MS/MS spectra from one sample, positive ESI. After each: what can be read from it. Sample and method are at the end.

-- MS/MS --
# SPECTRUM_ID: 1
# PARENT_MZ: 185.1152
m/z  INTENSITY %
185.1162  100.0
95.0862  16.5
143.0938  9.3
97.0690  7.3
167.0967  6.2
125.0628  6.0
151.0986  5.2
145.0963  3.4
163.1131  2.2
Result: Best ion formula, uncertain: C10H17O3+. This scan alone may not settle the call. Eluted at 181 s.

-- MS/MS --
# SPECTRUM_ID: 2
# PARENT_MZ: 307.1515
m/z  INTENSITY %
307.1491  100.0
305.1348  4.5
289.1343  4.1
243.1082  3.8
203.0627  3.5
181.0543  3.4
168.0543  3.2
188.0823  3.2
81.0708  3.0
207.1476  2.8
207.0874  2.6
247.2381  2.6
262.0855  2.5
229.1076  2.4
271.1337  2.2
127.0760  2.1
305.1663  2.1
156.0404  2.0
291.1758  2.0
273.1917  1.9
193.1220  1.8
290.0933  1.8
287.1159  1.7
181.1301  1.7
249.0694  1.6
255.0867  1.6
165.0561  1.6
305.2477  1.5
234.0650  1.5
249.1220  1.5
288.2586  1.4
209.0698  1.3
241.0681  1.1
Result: Losses from the precursor: 2 H2O to 271.1337, C6H6 to 229.1076. Small ions: 81.0708 C6H9+. Eluted at 183 s.

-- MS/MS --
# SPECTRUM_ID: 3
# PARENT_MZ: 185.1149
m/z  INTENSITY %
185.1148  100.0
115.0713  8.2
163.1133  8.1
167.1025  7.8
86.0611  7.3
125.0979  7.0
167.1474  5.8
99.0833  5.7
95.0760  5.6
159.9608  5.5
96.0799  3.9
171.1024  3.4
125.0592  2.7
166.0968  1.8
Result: Best ion formula, uncertain: C10H17O3+. This scan alone may not settle the call. Eluted at 185 s.

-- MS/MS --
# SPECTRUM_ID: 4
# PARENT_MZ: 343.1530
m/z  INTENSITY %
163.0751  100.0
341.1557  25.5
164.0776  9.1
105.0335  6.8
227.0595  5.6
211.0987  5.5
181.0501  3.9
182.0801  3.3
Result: Fragments: 163.0751 C10H11O2+, 105.0335 C7H5O+. [M+H]+ of C20H22O5, probably Di(propylene glycol) dibenzoate, CC(COCC(C)OC(=O)c1ccccc1)OC(=O)c1ccccc1. Eluted at 185 s.
Ranked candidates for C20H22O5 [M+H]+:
- 0.83 Di(propylene glycol) dibenzoate, CC(COCC(C)OC(=O)c1ccccc1)OC(=O)c1ccccc1
- 0.06 2-(2-benzoyloxypropoxy)propyl benzoate, CC(COC(=O)c1ccccc1)OCC(C)OC(=O)c1ccccc1
- 0.11 not listed

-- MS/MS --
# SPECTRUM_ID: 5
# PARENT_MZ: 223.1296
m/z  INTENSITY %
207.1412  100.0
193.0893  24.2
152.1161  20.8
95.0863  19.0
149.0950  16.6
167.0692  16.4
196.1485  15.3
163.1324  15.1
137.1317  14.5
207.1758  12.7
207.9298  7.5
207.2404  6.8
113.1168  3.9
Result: Losses from the precursor: C4H8 to 167.0692, C3H2O3 to 137.1317. Best ion formula, uncertain: C13H19O3+. This scan alone may not settle the call. Eluted at 185 s.

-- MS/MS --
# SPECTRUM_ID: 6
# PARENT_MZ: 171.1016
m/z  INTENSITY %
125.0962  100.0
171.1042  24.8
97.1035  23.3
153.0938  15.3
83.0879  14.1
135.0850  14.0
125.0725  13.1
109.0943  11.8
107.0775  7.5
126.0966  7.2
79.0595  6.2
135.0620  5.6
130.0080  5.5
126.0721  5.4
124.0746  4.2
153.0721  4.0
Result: Losses from the precursor: CH2O2 to 125.0962. Likely formula C9H14O3 ([M+H]+, ion C9H15O3+). This scan alone may not settle the call. Eluted at 187 s.

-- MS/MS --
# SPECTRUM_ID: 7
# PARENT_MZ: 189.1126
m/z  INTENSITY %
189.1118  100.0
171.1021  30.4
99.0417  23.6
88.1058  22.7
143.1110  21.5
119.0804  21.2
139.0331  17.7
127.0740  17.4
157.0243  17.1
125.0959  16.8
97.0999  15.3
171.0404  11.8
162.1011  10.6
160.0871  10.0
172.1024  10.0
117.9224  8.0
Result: Losses from the precursor: H2O to 171.1021, CH2O2 + H2O to 125.0959. Fragments: 171.1021 C9H15O3+, 127.0740 C7H11O2+. Likely formula C9H16O4 ([M+H]+, ion C9H17O4+). Eluted at 189 s.

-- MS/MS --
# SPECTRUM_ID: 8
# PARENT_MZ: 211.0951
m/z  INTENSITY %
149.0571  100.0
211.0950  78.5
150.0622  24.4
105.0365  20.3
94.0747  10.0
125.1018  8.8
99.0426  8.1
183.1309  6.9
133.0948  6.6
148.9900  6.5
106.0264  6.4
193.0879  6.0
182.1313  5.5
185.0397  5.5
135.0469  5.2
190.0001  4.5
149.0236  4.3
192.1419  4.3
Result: Composition C11H15O4+; not identified further. This scan alone may not settle the call. Some main peaks are unassigned, so the spectrum may be mixed. Eluted at 190 s.

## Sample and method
Source given for the study: environmental samples
Instrument: maXis
Sample metadata: treatment: cadaver decomposition; setting: semi-arid steppe facility; material: soil swab near human cadaver; method: reverse phase C18, positive ESI, maXis II
Project: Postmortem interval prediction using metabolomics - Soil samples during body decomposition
